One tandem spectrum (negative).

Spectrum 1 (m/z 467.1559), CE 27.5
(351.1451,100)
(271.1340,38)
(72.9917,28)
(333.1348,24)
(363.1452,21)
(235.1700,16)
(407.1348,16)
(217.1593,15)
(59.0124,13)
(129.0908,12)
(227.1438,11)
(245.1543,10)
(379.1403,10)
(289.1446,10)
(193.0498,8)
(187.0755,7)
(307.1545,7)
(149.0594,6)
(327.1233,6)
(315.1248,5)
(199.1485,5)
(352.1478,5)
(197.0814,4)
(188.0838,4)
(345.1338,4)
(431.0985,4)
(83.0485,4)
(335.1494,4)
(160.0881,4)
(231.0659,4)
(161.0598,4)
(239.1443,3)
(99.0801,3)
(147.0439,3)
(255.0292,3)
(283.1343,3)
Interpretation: Precursor loses C2H4O2 to 407.1348. Fragments: 407.1348 C20H23O9-, 363.1452 C19H23O7-, 351.1451 C18H23O7-, 333.1348 C18H21O6-, 271.1340 C17H19O3-, 235.1700 C15H23O2-. Best ion formula, uncertain: C22H27O11-.

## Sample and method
Study organism: Ginkgo biloba
Instrument: Q Exactive
Data set: Reference metabolome of Ginkgo biloba, several tissues, redundant spectra removed
